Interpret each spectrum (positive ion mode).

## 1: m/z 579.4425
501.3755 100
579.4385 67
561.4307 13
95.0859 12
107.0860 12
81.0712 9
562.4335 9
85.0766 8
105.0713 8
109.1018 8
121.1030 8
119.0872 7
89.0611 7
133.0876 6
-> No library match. No formula scored well. Precursor loses H2O to 561.4307. Fragments with one fitting formula: 109.1018 C8H13+, 107.0860 C8H11+, 95.0859 C7H11+, 85.0766 C4H9N2+. Observed at 6.1 min.

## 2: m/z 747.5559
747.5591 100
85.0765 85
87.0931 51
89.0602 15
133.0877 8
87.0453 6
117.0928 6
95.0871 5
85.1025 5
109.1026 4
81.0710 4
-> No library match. No formula scored well. Fragments with one fitting formula: 89.0602 C4H9O2+, 85.0765 C4H9N2+. Possible markers: 89.0602 (polyethylene glycol unit). Observed at 6.1 min.

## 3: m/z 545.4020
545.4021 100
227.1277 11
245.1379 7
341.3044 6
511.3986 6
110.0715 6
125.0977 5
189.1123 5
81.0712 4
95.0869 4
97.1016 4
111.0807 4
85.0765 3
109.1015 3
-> Ion formula C28H58NaO8+; adduct and structure open. This ion alone may not settle the call. Observed at 6.0 min.

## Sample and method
Organism or sample type: Homo sapiens
Acquired on: Q Exactive
Study design: Skin and clothing surfaces of volunteers were swabbed to map the chemicals found on the body and belongings. Samples from head, hands, face, pants and shoes were collected from several volunteers and analyzed by untargeted MS/MS.
Preparation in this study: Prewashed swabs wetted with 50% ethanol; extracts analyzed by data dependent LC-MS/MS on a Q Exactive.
Extract: 50% ethanol swab
Material: skin and surface swab
Dataset: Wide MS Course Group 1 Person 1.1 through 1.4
